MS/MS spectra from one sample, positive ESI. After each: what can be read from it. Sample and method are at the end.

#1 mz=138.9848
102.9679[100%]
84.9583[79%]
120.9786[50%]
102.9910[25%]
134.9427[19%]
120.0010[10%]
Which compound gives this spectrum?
Likely inorganic or metal-containing ion. A better scan would help confirm this. Retention time: 4.1 min.

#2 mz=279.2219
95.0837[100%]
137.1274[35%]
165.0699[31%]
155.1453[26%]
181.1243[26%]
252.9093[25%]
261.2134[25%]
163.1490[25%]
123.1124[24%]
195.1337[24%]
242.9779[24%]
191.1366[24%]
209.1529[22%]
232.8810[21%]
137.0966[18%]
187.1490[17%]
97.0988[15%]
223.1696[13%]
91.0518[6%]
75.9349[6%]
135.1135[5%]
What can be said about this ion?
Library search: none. Formula: undetermined. Neutral losses: H2O to 261.2134. Retention time: 5.9 min.

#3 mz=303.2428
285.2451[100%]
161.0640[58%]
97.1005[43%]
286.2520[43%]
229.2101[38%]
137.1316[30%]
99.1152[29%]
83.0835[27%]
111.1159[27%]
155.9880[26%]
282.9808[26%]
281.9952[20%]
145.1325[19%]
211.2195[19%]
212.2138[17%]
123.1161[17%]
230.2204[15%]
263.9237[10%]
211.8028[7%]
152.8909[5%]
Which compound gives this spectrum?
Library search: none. Formula: undetermined. By mass alone: 111.1159 C8H15+, 99.1152 C7H15+, 97.1005 C7H13+. Retention time: 6.4 min.

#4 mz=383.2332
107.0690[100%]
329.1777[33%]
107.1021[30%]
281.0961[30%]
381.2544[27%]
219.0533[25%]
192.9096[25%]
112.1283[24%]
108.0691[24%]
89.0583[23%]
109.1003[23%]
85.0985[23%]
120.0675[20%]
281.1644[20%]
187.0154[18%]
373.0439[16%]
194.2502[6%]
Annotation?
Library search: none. Formula: undetermined. By mass alone: 107.0690 C4H11O3+, 89.0583 C4H9O2+. Retention time: 6.8 min.

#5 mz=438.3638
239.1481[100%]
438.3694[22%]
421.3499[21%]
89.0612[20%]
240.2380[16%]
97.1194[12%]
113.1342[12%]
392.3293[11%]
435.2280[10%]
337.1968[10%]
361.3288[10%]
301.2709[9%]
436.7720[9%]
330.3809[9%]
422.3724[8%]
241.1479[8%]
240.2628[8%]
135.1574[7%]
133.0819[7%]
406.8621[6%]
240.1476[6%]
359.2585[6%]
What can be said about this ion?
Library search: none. Formula: undetermined. By mass alone: 113.1342 C8H17+, 89.0612 C4H9O2+. Retention time: 6.9 min.

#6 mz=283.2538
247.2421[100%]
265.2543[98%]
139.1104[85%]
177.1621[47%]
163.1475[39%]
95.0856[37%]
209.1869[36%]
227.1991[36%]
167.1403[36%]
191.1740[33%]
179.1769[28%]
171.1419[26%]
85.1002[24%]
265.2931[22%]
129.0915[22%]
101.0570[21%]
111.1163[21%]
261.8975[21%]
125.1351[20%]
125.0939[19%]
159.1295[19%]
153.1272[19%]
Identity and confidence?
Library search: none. Formula: undetermined. Retention time: 7.7 min.

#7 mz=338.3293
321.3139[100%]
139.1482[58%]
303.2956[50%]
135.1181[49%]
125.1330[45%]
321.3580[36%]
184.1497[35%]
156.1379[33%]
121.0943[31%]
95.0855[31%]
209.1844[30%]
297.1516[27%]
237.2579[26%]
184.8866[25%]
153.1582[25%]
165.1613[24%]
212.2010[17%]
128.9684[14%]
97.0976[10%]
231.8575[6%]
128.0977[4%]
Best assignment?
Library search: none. Formula: undetermined. By mass alone: 135.1181 C10H15+, 125.1330 C9H17+. Retention time: 8.4 min.

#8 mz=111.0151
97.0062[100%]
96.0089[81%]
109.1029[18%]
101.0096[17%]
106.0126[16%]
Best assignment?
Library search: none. Formula: undetermined. Retention time: 8.5 min.

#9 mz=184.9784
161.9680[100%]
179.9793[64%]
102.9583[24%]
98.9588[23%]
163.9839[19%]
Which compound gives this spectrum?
Likely inorganic or metal-containing ion. A better scan would help confirm this. Retention time: 9.4 min.

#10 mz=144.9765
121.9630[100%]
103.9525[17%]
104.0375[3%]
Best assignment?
Likely inorganic or metal-containing ion. A better scan would help confirm this. Retention time: 9.8 min.

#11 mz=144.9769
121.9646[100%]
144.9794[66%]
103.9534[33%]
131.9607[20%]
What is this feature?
Likely inorganic or metal-containing ion. A better scan would help confirm this. Retention time: 9.8 min.

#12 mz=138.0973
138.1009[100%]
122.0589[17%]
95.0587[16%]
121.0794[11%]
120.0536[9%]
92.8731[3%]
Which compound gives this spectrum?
Likely inorganic or metal-containing ion. A better scan would help confirm this. Retention time: 9.9 min.

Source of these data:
Source: Homo sapiens
Acquired on: maXis
Clinical group: healthy
Method: C18 reverse phase, ESI positive, maXis
Extract: ethanol-water 1:1
Material: facial skin swab
Title: Shiseido skin samples
Tags: skin, beauty products
Repository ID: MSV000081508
